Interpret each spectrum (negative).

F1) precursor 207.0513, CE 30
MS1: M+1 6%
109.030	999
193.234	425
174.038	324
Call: Ion formula C7H11O7-; adduct and structure open. May be an in-source fragment. Observed at 2.3 min.
Peak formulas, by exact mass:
  109.030: C6H5O2- (loss of CH6O5)

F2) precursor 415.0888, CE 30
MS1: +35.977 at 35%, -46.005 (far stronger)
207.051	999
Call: Ion formula C17H19O12-; adduct and structure open. Another ion of the same compound would help confirm this. Observed at 2.4 min.
Peak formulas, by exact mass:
  207.051: C7H11O7-

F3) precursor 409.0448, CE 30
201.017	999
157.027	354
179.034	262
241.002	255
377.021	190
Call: Ranked ion formulas (unconfirmed): C14H19O10P2- 0.10. The spectrum may be mixed. Observed at 2.9 min.

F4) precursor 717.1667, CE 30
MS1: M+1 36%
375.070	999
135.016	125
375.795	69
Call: C31H34NaO18-; most likely C31H36O18 as [M+Na-2H]-. No structure assigned. Another ion of the same compound would help confirm this. Observed at 3.0 min.

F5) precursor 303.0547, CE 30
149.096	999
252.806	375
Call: Ion formula probably C12H15O7S-. Another ion of the same compound would help confirm this. Observed at 3.3 min.

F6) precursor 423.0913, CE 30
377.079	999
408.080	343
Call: Ion formula probably C17H20NaO11-. Another ion of the same compound would help confirm this. Much of the strong signal is not assigned to this ion. Observed at 3.4 min.

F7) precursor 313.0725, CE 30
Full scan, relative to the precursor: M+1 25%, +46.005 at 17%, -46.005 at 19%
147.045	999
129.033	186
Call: Ion formula C17H13O6-; adduct and structure open. This scan alone may not settle the call. Observed at 3.6 min.
Peak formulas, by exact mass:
  147.045: C9H7O2-

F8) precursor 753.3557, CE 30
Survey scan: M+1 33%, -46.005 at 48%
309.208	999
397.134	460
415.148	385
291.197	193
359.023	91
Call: Ranked ion formulas (unconfirmed): C47H49N2O7- 0.19. Observed at 4.6 min.

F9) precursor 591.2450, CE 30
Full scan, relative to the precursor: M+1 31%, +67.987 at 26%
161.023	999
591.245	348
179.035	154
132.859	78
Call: C30H39O12-; most likely C30H40O12 as [M-H]-. No structure assigned. This scan alone may not settle the call. Observed at 4.6 min.
Peak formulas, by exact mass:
  161.023: C9H5O3-
  179.035: C9H7O4-
  591.245: precursor

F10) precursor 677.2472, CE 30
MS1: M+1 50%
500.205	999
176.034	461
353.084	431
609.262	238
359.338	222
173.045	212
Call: Ranked ion formulas (unconfirmed): C25H47N2O15P2- 0.10. Observed at 4.6 min.

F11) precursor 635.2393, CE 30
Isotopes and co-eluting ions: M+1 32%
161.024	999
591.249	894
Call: C31H39O14-; most likely C31H40O14 as [M-H]-. No structure assigned. Observed at 4.7 min.
Peak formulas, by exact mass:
  161.024: C9H5O3-

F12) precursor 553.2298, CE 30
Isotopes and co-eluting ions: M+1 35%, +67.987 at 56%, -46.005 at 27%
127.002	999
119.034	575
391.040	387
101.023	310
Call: Ion formula probably C27H37O12-. Much of the strong signal is not assigned to this ion. Observed at 4.9 min.

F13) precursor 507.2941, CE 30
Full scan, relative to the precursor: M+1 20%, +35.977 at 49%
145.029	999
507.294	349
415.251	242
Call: Ion formula C28H43O8-; adduct and structure open. This scan alone may not settle the call. Observed at 5.4 min.
Peak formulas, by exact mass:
  145.029: C9H5O2-
  507.294: precursor

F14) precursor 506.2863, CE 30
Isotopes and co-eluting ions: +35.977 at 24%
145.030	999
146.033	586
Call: Ion formula probably C28H41O8-. The selected precursor is its M+1 isotope peak. Observed at 5.5 min.

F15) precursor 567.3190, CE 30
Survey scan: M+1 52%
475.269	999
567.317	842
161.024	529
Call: Ion formula C30H47O10-; adduct and structure open. This scan alone may not settle the call. Observed at 5.8 min.
Peak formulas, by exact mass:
  161.024: C9H5O3-
  475.269: C27H39O7- (loss of C3H8O3)
  567.317: precursor

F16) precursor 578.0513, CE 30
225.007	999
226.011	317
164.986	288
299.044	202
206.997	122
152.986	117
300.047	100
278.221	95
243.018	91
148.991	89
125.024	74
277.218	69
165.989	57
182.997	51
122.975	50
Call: No annotation. The spectrum may be mixed. Observed at 6.4 min.

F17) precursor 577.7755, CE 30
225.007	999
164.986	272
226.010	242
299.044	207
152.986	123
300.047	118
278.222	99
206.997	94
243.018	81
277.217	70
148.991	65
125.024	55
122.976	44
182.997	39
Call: Likely multiply charged ion. Another ion of the same compound would help confirm this. The spectrum may be mixed. Observed at 6.4 min.

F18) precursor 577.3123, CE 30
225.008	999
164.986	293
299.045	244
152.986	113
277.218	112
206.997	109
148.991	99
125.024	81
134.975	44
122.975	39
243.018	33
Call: No confident match or formula. The spectrum may be mixed. Observed at 6.5 min.

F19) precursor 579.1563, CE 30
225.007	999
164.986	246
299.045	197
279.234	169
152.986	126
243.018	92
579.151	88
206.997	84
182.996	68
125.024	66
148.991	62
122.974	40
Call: Ranked ion formulas (unconfirmed): C27H31O12S- 0.12. The spectrum may be mixed. Observed at 6.7 min.

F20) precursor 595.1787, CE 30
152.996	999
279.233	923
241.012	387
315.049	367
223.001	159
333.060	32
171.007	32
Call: Ranked ion formulas (unconfirmed): C24H36O15P- 0.28. The spectrum may be mixed. Observed at 6.7 min.

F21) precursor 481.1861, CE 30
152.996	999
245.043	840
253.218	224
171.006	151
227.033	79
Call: Ranked ion formulas (unconfirmed): C20H34O11P- 0.81. If right, neutral C20H35O11P, [M-H]-. If C20H34O11P-: assigned ions: 253.218 C16H29O2-, 245.043 C6H14O8P-, 227.033 C6H12O7P-, 171.006 C3H8O6P-, 152.996 C3H6O5P-. The spectrum may be mixed. Observed at 7.1 min.

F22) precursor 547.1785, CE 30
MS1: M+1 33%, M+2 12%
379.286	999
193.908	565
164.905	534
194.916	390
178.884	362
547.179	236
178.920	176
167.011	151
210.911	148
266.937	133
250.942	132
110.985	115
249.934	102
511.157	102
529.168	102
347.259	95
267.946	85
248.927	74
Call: Neutral losses: H2O to 529.168, 2 H2O to 511.157. Observed at 7.4 min.

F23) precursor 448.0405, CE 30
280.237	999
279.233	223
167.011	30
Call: Likely multiply charged ion. Another ion of the same compound would help confirm this. The spectrum may be mixed. Observed at 7.4 min.

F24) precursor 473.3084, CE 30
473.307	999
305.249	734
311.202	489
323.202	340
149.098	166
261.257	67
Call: Ion formula probably C32H41O3-. The spectrum may be mixed. Observed at 7.7 min.
Peak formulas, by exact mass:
  149.098: C10H13O-
  305.249: C20H33O2-
  311.202: C21H27O2-
  323.202: C22H27O2-
  473.307: precursor

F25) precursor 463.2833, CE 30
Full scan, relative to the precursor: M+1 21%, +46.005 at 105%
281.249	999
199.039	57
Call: C23H44O7P-; most likely C23H45O7P as [M-H]-. No structure assigned. Observed at 7.9 min.
Ranked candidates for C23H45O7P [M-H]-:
  CCCCCCCCC=CCCCCCCCC(=O)OCC(O)COP(=O)(O)OCC: 49%
  CCCCCCCCC=CCCCCCCCC(=O)OC(CO)COP(=O)(O)OCC (in silico): 5%
  none of these: 46%
Peak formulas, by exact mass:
  281.249: C18H33O2-

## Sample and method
Species: Ipomoea batatas
Instrument: Shimadzu LCMS-9030
Strain: Atacama
Method: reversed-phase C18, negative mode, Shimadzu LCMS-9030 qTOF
Extract: 80% methanol
Material: leaves
Sample metadata: number: 3; chromatography: Reversed phase; Shim pack Velox C18 (100 x 2.1 mm, 2.7 um)
Dataset: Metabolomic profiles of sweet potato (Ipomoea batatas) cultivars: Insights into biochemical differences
